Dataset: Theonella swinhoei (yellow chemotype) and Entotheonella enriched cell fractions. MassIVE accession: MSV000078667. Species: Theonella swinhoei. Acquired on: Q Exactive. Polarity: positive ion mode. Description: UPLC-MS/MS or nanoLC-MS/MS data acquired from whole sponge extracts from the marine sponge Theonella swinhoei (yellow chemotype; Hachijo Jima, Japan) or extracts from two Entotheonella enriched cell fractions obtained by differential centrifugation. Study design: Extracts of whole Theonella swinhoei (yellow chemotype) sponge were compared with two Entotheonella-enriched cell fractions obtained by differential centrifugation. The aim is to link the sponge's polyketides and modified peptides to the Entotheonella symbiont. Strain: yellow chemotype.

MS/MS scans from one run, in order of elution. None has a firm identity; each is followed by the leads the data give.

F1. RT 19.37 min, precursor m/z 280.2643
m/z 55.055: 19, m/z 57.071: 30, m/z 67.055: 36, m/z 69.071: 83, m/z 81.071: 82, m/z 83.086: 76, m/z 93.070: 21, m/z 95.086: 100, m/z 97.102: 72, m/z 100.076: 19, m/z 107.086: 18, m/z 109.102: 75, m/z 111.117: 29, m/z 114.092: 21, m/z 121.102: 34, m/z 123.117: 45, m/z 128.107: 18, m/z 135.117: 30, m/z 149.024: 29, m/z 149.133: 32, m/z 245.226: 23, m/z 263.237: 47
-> Tentatively the lipid FA 18:2 amide (C18H33NO, [M+H]+).
Annotated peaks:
55.055 C4H7+
57.071 C4H9+
67.055 C5H7+
69.071 C5H9+
81.071 C6H9+
83.086 C6H11+
93.070 C7H9+
95.086 C7H11+
97.102 C7H13+
100.076 C5H10NO+
107.086 C8H11+
109.102 C8H13+
111.117 C8H15+
114.092 C6H12NO+
121.102 C9H13+
123.117 C9H15+
128.107 C7H14NO+
135.117 C10H15+
149.133 C11H17+
245.226 C18H29+ (loss of H2O + NH3)
263.237 C18H31O+ (loss of NH3)

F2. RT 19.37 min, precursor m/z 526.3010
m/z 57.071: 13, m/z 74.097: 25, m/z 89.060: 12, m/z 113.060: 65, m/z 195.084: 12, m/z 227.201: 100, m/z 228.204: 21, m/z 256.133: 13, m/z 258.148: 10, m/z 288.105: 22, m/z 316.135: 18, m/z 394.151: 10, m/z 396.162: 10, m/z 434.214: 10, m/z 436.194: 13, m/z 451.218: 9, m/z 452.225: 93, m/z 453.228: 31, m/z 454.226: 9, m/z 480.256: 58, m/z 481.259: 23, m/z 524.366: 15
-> Small ions: 113.060 C6H9O2+, 89.060 C4H9O2+, 74.097 C4H12N+, 57.071 C4H9+. No confident formula. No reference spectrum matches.

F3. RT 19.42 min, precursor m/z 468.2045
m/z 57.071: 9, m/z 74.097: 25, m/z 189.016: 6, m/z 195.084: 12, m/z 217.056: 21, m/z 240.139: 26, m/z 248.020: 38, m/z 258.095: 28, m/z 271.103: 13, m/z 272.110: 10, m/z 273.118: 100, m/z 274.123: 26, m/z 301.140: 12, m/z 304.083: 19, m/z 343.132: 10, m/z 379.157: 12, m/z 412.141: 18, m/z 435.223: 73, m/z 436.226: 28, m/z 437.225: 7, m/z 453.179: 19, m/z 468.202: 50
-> Small ions: 74.097 C4H12N+, 57.071 C4H9+. No confident formula. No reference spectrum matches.

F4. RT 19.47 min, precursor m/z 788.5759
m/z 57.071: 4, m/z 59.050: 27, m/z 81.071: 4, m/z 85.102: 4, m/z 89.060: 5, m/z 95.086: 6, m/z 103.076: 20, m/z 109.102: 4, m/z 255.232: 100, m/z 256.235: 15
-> C39H82NO14+; most likely C39H78O14 as [M+NH4]+. No structure assigned.
Annotated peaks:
57.071 C4H9+
59.050 C3H7O+
81.071 C6H9+
89.060 C4H9O2+
95.086 C7H11+
103.076 C5H11O2+
109.102 C8H13+
255.232 C16H31O2+
Structure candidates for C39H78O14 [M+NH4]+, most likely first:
CCCCCCCCCCCCCC(=O)OCCOCCOCCOCCOCCOCCOCCOCCOCCOCCOCCOCCOC (in silico) (0.19)
not listed (0.81)

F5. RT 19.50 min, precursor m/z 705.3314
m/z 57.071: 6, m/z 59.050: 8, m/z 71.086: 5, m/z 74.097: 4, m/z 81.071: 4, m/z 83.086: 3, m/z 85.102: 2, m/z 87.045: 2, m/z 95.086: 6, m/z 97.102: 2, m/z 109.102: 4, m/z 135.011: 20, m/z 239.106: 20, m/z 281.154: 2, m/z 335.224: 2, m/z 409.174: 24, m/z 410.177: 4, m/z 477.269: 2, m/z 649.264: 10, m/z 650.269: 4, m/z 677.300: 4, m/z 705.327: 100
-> Small ions: 109.102 C8H13+, 97.102 C7H13+, 95.086 C7H11+, 87.045 C4H7O2+, 85.102 C6H13+, 83.086 C6H11+, 81.071 C6H9+, 74.097 C4H12N+, 71.086 C5H11+, 59.050 C3H7O+, 57.071 C4H9+. No confident formula. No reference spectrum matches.

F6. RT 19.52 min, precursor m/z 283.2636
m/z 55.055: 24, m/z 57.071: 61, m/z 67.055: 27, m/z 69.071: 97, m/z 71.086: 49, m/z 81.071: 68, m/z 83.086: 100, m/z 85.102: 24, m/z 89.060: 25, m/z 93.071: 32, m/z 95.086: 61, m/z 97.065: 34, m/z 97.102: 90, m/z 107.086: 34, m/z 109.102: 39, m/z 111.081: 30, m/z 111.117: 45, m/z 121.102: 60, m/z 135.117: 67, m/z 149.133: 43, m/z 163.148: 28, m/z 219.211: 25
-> Composition C18H35O2+; not identified further. Likely class: Fatty Acyls.
Annotated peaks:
55.055 C4H7+
57.071 C4H9+
67.055 C5H7+
69.071 C5H9+
71.086 C5H11+
81.071 C6H9+
83.086 C6H11+
85.102 C6H13+
93.071 C7H9+
95.086 C7H11+
97.065 C6H9O+
97.102 C7H13+
107.086 C8H11+
109.102 C8H13+
111.081 C7H11O+
111.117 C8H15+
121.102 C9H13+
135.117 C10H15+
149.133 C11H17+
219.211 C16H27+ (loss of C2H8O2)

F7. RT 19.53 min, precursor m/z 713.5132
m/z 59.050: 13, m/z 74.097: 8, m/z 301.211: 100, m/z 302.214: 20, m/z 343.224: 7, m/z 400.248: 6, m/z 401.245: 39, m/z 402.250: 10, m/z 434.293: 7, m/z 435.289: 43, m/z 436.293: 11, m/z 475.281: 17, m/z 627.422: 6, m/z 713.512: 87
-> Small ions: 74.097 C4H12N+, 59.050 C3H7O+. No confident formula. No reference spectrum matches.

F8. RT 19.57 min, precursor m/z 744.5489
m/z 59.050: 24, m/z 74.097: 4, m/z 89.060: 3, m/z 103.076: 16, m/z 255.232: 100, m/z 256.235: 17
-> C37H78NO13+; most likely C37H74O13 as [M+NH4]+. No structure assigned.
Annotated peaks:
59.050 C3H7O+
103.076 C5H11O2+
255.232 C16H31O2+
Structure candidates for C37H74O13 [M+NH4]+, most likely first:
CCCCCCCCCCCCCC(=O)OCCOCCOCCOCCOCCOCCOCCOCCOCCOCCOCCOC (in silico) (0.20)
not listed (0.80)

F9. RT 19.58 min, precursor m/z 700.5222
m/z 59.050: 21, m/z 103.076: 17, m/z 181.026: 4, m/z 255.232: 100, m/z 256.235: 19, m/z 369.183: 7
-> Likely CCCCCCCCCCCCCC(=O)OCCOCCOCCOCCOCCOCCOCCOCCOCCOCCOC or a close isomer (C35H70O12, [M+NH4]+).
Annotated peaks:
59.050 C3H7O+
103.076 C5H11O2+
255.232 C16H31O2+
Structure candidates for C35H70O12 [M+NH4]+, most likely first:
CCCCCCCCCCCCCC(=O)OCCOCCOCCOCCOCCOCCOCCOCCOCCOCCOC (0.71)
not listed (0.29)

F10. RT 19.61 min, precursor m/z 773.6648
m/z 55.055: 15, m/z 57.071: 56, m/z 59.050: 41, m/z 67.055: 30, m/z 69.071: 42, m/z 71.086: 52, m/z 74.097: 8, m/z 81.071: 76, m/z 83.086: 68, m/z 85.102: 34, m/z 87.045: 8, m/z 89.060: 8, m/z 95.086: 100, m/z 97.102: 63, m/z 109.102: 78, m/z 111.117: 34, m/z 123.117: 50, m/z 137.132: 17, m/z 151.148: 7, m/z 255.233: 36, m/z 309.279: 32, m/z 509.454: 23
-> Small ions: 123.117 C9H15+, 111.117 C8H15+, 109.102 C8H13+, 97.102 C7H13+, 95.086 C7H11+, 89.060 C4H9O2+, 87.045 C4H7O2+, 85.102 C6H13+, 83.086 C6H11+, 81.071 C6H9+, 74.097 C4H12N+, 71.086 C5H11+, 69.071 C5H9+, 67.055 C5H7+, 59.050 C3H7O+, 57.071 C4H9+, 55.055 C4H7+. No confident formula. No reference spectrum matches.

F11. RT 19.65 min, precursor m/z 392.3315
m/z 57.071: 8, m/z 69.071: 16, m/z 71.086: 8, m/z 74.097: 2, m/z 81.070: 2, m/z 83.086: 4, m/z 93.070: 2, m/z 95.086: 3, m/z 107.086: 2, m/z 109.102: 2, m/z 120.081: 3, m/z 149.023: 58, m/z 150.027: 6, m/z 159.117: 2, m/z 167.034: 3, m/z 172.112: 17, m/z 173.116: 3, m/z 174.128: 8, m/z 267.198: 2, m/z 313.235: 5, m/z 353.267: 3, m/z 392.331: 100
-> Small ions: 174.128 C12H16N+, 172.112 C12H14N+, 120.081 C8H10N+, 83.086 C6H11+, 71.086 C5H11+, 69.071 C5H9+, 57.071 C4H9+. No confident formula. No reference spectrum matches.

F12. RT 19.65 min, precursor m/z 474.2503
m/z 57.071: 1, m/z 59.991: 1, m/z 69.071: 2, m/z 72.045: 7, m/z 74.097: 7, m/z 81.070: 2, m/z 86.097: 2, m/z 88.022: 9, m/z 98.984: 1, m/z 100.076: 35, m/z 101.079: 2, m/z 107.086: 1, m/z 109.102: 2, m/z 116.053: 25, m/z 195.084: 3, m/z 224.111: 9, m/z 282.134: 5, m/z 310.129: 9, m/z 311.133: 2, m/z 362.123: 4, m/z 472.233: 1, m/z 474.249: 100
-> Small ions: 100.076 C5H10NO+, 81.070 C6H9+, 74.097 C4H12N+, 72.045 C3H6NO+. No confident formula. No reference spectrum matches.

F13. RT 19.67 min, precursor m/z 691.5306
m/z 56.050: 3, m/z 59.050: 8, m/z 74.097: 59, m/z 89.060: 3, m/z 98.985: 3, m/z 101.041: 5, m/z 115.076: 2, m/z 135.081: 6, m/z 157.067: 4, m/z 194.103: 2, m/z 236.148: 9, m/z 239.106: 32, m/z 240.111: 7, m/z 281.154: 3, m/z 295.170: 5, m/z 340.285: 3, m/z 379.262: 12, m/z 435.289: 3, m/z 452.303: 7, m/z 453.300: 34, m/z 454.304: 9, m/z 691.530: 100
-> Small ions: 74.097 C4H12N+, 59.050 C3H7O+. No confident formula. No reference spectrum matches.

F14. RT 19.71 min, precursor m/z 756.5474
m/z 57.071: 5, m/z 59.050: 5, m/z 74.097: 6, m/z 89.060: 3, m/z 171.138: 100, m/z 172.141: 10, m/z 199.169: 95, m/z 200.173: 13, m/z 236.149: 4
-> Tentatively CCCCCCCCCC(=O)OCCOCCOCCOCCOCCOCCOCCOCCOCCOCCOC(=O)CCCCCCC (C38H74O13, [M+NH4]+).
Annotated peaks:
57.071 C4H9+
59.050 C3H7O+
171.138 C10H19O2+
199.169 C12H23O2+
Structure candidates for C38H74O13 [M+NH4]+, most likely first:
CCCCCCCCCC(=O)OCCOCCOCCOCCOCCOCCOCCOCCOCCOCCOC(=O)CCCCCCC (0.52)
CCCCCCCCCCCC(=O)OCCOCCOCCOCCOCCOCCOCCOCCOCCOCCOC(=O)CCCCC (0.09)
CCCCCCCCCC(=O)OCCOCCOCCOCCOCCOCCOCCOCCOCCOCCOC(=O)C(CC)CCCC (0.09)
not listed (0.30)

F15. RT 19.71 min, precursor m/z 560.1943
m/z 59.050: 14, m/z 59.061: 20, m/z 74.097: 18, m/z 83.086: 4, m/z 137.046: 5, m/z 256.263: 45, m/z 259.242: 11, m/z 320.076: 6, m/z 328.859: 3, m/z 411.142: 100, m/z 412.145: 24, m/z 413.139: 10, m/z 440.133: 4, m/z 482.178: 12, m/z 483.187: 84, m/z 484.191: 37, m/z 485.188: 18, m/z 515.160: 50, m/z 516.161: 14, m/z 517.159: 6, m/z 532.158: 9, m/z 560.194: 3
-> Small ions: 74.097 C4H12N+, 59.061 C2H7N2+, 59.050 C3H7O+. No confident formula. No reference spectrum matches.
